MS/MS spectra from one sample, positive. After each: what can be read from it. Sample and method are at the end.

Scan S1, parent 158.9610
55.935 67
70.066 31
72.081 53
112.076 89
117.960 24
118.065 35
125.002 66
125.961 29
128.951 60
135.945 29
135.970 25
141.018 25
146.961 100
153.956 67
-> Likely iron adduct ion: FeC3H5NO3+. Observed at 415 s. Energy setting: 30.

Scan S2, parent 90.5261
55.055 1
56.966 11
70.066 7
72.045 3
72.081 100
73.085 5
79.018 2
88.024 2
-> No formula scored well. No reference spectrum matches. The spectrum may be mixed. Observed at 411 s. Energy setting: 30.

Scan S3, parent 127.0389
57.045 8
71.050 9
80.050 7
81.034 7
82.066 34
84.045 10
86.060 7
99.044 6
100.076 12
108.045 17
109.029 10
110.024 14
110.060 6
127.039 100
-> Precursor loses H2O to 109.029, CO to 99.044, CH2O2 to 81.034. Small ions: 109.029 C6H5O2+, 99.044 C5H7O2+, 81.034 C5H5O+, 71.050 C4H7O+. No formula scored well. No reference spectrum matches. Observed at 414 s. Energy setting: 30.

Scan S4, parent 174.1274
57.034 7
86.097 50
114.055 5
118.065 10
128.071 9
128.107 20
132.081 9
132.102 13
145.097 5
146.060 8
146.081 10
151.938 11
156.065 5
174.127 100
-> Tentative composition C12H16N+. The spectrum may be mixed. Observed at 410 s. Energy setting: 30.

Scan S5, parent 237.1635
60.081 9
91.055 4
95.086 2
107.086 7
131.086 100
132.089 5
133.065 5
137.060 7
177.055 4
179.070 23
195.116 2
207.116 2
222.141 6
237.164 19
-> Tentative composition C18H21+. This spectrum alone may not be enough to confirm it. Observed at 410 s. Energy setting: 30.
Chance of each structure: 1,1-bis(3,5-dimethylphenyl)ethanol, Cc1cc(C)cc(C(C)(O)c2cc(C)cc(C)c2)c1 as [M+H-H2O]+ (6%); 4-[1-(3,4-dimethylphenyl)ethenyl]-1,2-dimethylbenzene, C=C(c1ccc(C)c(C)c1)c1ccc(C)c(C)c1 as [M+H]+ (4%); 1-[1-(3,5-dimethylphenyl)ethenyl]-3,5-dimethylbenzene, C=C(c1cc(C)cc(C)c1)c1cc(C)cc(C)c1 as [M+H]+ (3%); something else (87%)
Fragment ions: 107.086 C8H11+ loss of C10H10; 131.086 C10H11+ loss of C8H10; 237.164 precursor

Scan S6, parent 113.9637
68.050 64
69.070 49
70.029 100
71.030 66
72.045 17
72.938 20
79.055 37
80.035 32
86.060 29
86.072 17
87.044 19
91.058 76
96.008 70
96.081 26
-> No formula scored well. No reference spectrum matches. The spectrum may be mixed. Observed at 411 s. Energy setting: 30.

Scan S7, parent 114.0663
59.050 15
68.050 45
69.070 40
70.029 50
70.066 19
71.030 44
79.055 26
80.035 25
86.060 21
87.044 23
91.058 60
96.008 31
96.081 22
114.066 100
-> Tentative composition C4H8N3O+. This spectrum alone may not be enough to confirm it. The spectrum may be mixed. Observed at 413 s. Energy setting: 30.

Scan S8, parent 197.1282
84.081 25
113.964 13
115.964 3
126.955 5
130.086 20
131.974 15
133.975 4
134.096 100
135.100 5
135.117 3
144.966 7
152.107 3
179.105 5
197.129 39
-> [M+H]+ of C10H16N2O2; best candidate, uncertain: alpha-Amino-1H-pyrrole-1-hexanoic acid, NC(CCCCn1cccc1)C(=O)O. Observed at 414 s. Energy setting: 30.
Chance of each structure for C10H16N2O2 [M+H]+: alpha-Amino-1H-pyrrole-1-hexanoic acid, NC(CCCCn1cccc1)C(=O)O (67%); something else (33%)
Fragment ions: 84.081 C5H10N+ loss of C5H7NO2; 130.086 C6H12NO2+ loss of C4H5N; 134.096 C9H12N+ loss of CH5NO2; 197.129 precursor

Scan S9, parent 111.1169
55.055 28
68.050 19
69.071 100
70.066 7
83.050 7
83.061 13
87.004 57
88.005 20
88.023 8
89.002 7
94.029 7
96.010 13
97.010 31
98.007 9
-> Tentative composition C8H15+. The spectrum may be mixed. Observed at 412 s. Energy setting: 30.

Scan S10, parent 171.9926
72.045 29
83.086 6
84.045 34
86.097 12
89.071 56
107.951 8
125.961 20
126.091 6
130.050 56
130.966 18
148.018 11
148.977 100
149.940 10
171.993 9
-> No formula scored well. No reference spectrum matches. Observed at 411 s. Energy setting: 30.

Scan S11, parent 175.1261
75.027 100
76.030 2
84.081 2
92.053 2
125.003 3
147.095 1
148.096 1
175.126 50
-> Tentative composition C8H19N2S+. Observed at 414 s. Energy setting: 30.
Fragment ions: 75.027 C3H7S+ loss of C5H12N2; 175.126 precursor

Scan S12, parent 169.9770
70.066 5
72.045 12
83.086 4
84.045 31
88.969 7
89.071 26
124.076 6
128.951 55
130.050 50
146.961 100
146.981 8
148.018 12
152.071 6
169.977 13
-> Likely iron adduct ion: FeC4H6N2O2+. Observed at 412 s. Energy setting: 30.

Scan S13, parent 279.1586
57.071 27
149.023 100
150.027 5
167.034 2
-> [M+H]+ of C16H22O4; a weak lead is Dibutyl phthalate, CCCCOC(=O)c1ccccc1C(=O)OCCCC or something close to it. Observed at 410 s. Energy setting: 30.
Chance of each structure for C16H22O4 [M+H]+: Dibutyl phthalate, CCCCOC(=O)c1ccccc1C(=O)OCCCC (55%); Diisobutyl phthalate, CC(C)COC(=O)c1ccccc1C(=O)OCC(C)C (11%); something else (34%)
Fragment ions: 57.071 C4H9+; 149.023 C8H5O3+ loss of C8H18O

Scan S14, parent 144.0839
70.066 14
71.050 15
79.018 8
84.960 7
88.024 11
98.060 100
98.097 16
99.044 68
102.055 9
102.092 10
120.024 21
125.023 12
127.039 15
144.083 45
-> Tentative composition C7H14NS+. This spectrum alone may not be enough to confirm it. Some main peaks are unassigned, so the spectrum may be mixed. The spectrum may be mixed. Observed at 413 s. Energy setting: 30.

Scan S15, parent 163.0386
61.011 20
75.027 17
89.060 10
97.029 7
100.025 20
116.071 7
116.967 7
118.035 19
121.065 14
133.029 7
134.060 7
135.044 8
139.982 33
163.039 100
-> Tentative composition C9H7O3+. Another ion of the same compound would help confirm this. The spectrum may be mixed. Observed at 410 s. Energy setting: 30.

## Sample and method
Organism or sample type: Mus musculus
MS platform: Thermo Q Exactive Orbitrap
Study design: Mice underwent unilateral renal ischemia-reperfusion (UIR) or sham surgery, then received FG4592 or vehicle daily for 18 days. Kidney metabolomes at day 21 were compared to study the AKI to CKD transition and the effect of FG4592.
Method: positive mode
Time: day 21 after surgery
Material: kidney
Strain: C57BL/6
Treatment: unilateral ischemia-reperfusion (UIR)
Dataset: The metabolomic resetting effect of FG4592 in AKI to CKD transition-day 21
